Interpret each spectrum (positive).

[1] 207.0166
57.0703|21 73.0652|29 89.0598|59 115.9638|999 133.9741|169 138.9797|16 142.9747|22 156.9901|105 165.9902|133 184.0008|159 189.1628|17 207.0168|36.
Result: Likely inorganic or metal-containing ion. Elutes at 25.6 min.

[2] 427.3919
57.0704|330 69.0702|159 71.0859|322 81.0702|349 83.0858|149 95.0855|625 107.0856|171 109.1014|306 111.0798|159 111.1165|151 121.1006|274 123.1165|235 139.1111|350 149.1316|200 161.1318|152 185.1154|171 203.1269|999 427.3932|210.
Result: The ion is C30H51O+. Elutes at 25.6 min.
Assigned peaks: 57.0704: C4H9+; 69.0702: C5H9+; 71.0859: C5H11+; 81.0702: C6H9+; 83.0858: C6H11+; 95.0855: C7H11+; 107.0856: C8H11+; 109.1014: C8H13+; 111.0798: C7H11O+; 111.1165: C8H15+; 121.1006: C9H13+; 123.1165: C9H15+; 139.1111: C9H15O+; 149.1316: C11H17+; 161.1318: C12H17+; 427.3932: precursor

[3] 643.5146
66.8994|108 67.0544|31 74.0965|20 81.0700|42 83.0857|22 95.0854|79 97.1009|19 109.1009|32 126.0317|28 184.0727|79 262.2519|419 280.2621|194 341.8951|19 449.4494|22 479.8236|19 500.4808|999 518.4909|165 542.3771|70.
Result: [M+H]+ of C36H71N2O5P; a weak lead is CCCCCCCCCC=CCCC=CC(O)C(COP(=O)(O)CCN)NC(=O)CCCCCCCCCCCCCCC or something close to it. Likely class: Sphingolipids. Elutes at 25.9 min.
Assigned peaks: 81.0700: C6H9+; 95.0854: C7H11+; 184.0727: C5H15NO4P+; 262.2519: C18H32N+; 280.2621: C18H34NO+; 500.4808: C34H62NO+; 518.4909: C34H64NO2+
Candidates for C36H71N2O5P [M+H]+, with the chance of each: CCCCCCCCCC=CCCC=CC(O)C(COP(=O)(O)CCN)NC(=O)CCCCCCCCCCCCCCC, p=27%; none of these, p=73%

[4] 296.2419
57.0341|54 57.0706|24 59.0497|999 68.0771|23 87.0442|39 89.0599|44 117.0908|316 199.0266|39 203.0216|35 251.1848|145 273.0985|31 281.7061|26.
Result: Likely formula C14H30O5 ([M+NH4]+, ion C14H34NO5+). Elutes at 25.6 min.
Assigned peaks: 57.0341: C3H5O+; 59.0497: C3H7O+; 89.0599: C4H9O2+; 117.0908: C6H13O2+; 251.1848: C12H27O5+ (loss of C2H7N)
Candidates for C14H30O5 [M+NH4]+, with the chance of each: CCOCC(C)OCC(C)OCC(C)OCC(C)O, p=27%; 2-[2-[2-(2-ethoxypropoxy)propoxy]propoxy]propan-1-ol, CCOC(C)COC(C)COC(C)COC(C)CO, p=8%; CCOCCCOCCCOCCCOCCCO (in silico), p=3%; none of these, p=62%

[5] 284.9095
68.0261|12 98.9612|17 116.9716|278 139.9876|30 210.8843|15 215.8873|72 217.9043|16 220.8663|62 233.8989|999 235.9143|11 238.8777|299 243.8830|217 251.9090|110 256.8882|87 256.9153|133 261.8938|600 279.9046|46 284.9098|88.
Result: Likely inorganic or metal-containing ion. Elutes at 25.8 min.

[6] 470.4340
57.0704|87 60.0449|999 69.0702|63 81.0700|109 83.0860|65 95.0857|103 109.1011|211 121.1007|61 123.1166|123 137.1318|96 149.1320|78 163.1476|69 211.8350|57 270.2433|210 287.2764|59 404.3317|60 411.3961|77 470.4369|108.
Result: Ranked ion formulas (unconfirmed): C32H56NO+, score 0.77. The first would be C32H55NO as [M+H]+. If C32H56NO+: assigned ions: 411.3961 C30H51+, 163.1476 C12H19+, 149.1320 C11H17+, 137.1318 C10H17+, 123.1166 C9H15+, 121.1007 C9H13+, 109.1011 C8H13+, 95.0857 C7H11+, 83.0860 C6H11+, 81.0700 C6H9+, 69.0702 C5H9+, 60.0449 C2H6NO+, 57.0704 C4H9+. Elutes at 25.8 min.

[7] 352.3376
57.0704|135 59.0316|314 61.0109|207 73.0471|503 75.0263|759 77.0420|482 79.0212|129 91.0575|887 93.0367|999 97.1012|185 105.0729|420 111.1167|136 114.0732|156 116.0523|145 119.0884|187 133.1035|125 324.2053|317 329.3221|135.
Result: Fragments with one fitting formula: 111.1167 C8H15+, 97.1012 C7H13+. Elutes at 25.5 min.

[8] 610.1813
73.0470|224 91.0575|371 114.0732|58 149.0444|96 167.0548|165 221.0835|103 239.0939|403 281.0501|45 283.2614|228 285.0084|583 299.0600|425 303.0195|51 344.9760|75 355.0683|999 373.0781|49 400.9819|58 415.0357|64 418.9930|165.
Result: Likely siloxane background ion. Elutes at 25.6 min.

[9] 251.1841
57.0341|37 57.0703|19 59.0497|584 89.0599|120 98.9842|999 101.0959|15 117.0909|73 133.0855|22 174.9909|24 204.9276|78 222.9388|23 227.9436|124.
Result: The ion is C12H27O5+. Some main peaks are unassigned, so the spectrum may be mixed. Elutes at 25.7 min.

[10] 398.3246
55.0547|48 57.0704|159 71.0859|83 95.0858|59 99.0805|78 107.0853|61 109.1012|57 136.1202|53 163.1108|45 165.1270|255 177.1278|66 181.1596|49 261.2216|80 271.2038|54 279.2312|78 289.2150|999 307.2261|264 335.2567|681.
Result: Likely formula C23H40O4 ([M+NH4]+, ion C23H44NO4+). Elutes at 25.9 min.

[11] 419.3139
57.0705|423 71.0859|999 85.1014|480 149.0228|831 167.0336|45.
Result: Ranked ion formulas (unconfirmed): C26H43O4+, score 0.77. The first would be C26H42O4 as [M+H]+. If C26H43O4+: assigned ions: 167.0336 C8H7O4+, 149.0228 C8H5O3+, 85.1014 C6H13+, 71.0859 C5H11+, 57.0705 C4H9+. Elutes at 25.8 min.

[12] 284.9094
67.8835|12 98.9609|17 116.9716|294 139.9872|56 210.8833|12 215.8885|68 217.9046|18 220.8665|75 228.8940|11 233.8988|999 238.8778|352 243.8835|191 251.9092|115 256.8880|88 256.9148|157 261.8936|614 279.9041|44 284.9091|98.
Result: Likely inorganic or metal-containing ion. Elutes at 25.6 min.

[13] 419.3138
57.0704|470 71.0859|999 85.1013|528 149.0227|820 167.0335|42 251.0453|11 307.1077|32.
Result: Ranked ion formulas (unconfirmed): C26H43O4+, score 0.87. The first would be C26H42O4 as [M+H]+. If C26H43O4+: fragments: 167.0335 C8H7O4+, 149.0227 C8H5O3+, 85.1013 C6H13+, 71.0859 C5H11+, 57.0704 C4H9+. Elutes at 25.6 min.

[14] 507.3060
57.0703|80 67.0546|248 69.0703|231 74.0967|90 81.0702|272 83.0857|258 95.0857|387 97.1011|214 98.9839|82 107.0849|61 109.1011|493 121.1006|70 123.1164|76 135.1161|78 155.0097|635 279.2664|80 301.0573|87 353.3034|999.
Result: Fragments with one fitting formula: 135.1161 C10H15+, 123.1164 C9H15+, 121.1006 C9H13+, 109.1011 C8H13+, 107.0849 C8H11+, 97.1011 C7H13+, 95.0857 C7H11+, 83.0857 C6H11+, 81.0702 C6H9+, 74.0967 C4H12N+, 69.0703 C5H9+, 67.0546 C5H7+, 57.0703 C4H9+. Ranked ion formulas (unconfirmed): C25H48O8P+, score 0.45. Elutes at 25.5 min.

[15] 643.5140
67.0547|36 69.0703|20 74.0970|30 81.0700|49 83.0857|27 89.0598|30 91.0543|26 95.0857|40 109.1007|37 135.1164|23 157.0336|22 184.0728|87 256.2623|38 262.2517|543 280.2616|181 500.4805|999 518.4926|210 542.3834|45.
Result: [M+H]+ of C36H71N2O5P; a weak lead is CCCCCCCCCC=CCCC=CC(O)C(COP(=O)(O)CCN)NC(=O)CCCCCCCCCCCCCCC or something close to it. Likely class: Sphingolipids. Elutes at 25.7 min.
Assigned peaks: 81.0700: C6H9+; 184.0728: C5H15NO4P+; 262.2517: C18H32N+; 500.4805: C34H62NO+; 518.4926: C34H64NO2+
Candidates for C36H71N2O5P [M+H]+, with the chance of each: CCCCCCCCCC=CCCC=CC(O)C(COP(=O)(O)CCN)NC(=O)CCCCCCCCCCCCCCC, p=28%; none of these, p=72%

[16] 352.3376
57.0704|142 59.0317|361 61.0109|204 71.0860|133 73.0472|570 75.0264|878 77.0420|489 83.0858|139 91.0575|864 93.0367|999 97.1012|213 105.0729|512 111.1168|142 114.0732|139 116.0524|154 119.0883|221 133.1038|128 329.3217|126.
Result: Fragments with one fitting formula: 111.1168 C8H15+, 97.1012 C7H13+, 83.0858 C6H11+, 71.0860 C5H11+, 57.0704 C4H9+. Elutes at 25.9 min.

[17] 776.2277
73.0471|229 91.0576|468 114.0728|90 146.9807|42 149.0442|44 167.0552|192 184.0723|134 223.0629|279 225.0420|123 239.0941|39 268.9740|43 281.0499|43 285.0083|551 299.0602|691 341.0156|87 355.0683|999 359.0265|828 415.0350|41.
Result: Likely siloxane background ion. Elutes at 25.7 min.

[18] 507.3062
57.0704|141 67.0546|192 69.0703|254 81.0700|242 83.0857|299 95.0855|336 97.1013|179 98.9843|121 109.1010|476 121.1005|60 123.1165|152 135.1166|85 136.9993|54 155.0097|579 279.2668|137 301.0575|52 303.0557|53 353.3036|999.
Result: Best ion formula, uncertain: C27H48KO6+. This ion alone may not settle the call. Elutes at 25.9 min.
Assigned peaks: 57.0704: C4H9+; 67.0546: C5H7+; 69.0703: C5H9+; 81.0700: C6H9+; 83.0857: C6H11+; 95.0855: C7H11+; 97.1013: C7H13+; 98.9843: C2H4KO2+; 109.1010: C8H13+; 121.1005: C9H13+; 123.1165: C9H15+; 135.1166: C10H15+; 136.9993: C5H6KO2+; 155.0097: C5H8KO3+; 279.2668: C19H35O+; 353.3036: C22H41O3+

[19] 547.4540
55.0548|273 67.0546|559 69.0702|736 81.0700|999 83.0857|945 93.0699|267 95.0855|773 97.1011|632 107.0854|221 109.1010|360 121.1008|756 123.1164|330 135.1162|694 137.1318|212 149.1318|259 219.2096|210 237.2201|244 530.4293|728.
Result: Ranked ion formulas (unconfirmed): C31H63O7+, score 0.55; C32H59N4O3+, score 0.41. The first would be C31H62O7 as [M+H]+. If C31H63O7+: fragment formulas: 237.2201 C16H29O+, 219.2096 C16H27+, 149.1318 C11H17+, 137.1318 C10H17+, 135.1162 C10H15+, 123.1164 C9H15+, 121.1008 C9H13+, 109.1010 C8H13+, 107.0854 C8H11+, 97.1011 C7H13+, 95.0855 C7H11+, 93.0699 C7H9+, 83.0857 C6H11+, 81.0700 C6H9+, 69.0702 C5H9+, 67.0546 C5H7+, 55.0548 C4H7+. Elutes at 25.7 min.

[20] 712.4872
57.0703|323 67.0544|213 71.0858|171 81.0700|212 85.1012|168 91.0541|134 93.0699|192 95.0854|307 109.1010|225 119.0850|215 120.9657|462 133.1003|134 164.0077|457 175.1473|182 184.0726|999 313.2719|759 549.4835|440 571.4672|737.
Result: Best ion formula, uncertain: C39H71NO8P+. Likely class: Glycerophospholipids. Elutes at 25.7 min.
Assigned peaks: 57.0703: C4H9+; 67.0544: C5H7+; 71.0858: C5H11+; 81.0700: C6H9+; 85.1012: C6H13+; 91.0541: C7H7+; 93.0699: C7H9+; 95.0854: C7H11+; 109.1010: C8H13+; 119.0850: C9H11+; 133.1003: C10H13+; 175.1473: C13H19+; 184.0726: C5H15NO4P+; 313.2719: C19H37O3+

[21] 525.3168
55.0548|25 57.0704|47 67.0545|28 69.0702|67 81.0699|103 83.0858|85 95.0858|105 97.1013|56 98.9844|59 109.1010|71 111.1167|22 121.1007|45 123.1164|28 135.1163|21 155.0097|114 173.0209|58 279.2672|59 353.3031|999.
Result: Likely formula C25H49O9P ([M+H]+, ion C25H50O9P+). Likely class: Glycerophospholipids. Elutes at 25.9 min.
Assigned peaks: 57.0704: C4H9+; 69.0702: C5H9+; 81.0699: C6H9+; 83.0858: C6H11+; 95.0858: C7H11+; 97.1013: C7H13+; 98.9844: H4O4P+; 109.1010: C8H13+; 121.1007: C9H13+; 155.0097: C3H8O5P+; 173.0209: C3H10O6P+; 279.2672: C19H35O+; 353.3031: C22H41O3+

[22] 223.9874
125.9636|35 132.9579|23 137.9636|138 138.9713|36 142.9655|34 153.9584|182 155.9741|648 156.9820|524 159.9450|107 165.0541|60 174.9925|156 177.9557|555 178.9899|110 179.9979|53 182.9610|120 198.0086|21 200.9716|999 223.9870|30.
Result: Likely inorganic or metal-containing ion. Elutes at 25.8 min.

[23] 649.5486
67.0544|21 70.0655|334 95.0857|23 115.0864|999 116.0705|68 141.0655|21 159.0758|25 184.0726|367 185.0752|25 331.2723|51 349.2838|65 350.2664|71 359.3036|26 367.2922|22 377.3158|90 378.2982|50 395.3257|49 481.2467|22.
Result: Fragments with one fitting formula: 116.0705 C5H10NO2+, 115.0864 C5H11N2O+, 70.0655 C4H8N+. Elutes at 25.7 min.

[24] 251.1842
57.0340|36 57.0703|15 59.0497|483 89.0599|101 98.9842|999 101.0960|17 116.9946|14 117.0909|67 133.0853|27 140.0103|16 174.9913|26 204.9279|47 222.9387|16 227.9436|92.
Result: The ion is C12H27O5+. Some main peaks are unassigned, so the spectrum may be mixed. Elutes at 25.6 min.

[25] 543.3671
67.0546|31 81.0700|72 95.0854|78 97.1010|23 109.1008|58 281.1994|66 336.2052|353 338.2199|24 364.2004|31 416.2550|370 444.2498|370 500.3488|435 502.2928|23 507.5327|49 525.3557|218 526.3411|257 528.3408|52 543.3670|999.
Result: Losses from the precursor: NH3 to 526.3411. Ranked ion formulas (unconfirmed): C34H47N4O2+, score 0.74. If C34H47N4O2+: main product ions: 526.3411 C34H44N3O2+, 525.3557 C34H45N4O+, 364.2004 C22H26N3O2+, 336.2052 C21H26N3O+, 109.1008 C8H13+, 97.1010 C7H13+, 95.0854 C7H11+, 81.0700 C6H9+, 67.0546 C5H7+. Elutes at 25.7 min.

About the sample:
Source: Pseudovibrio ascidiaceicola
Instrument: Q Exactive Plus
Preparation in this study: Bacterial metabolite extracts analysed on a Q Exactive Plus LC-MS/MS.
Setting: Wadden Sea isolate
Material: bacterial metabolite extract
Project: microbeMASST submission MPI Bremen
Accession: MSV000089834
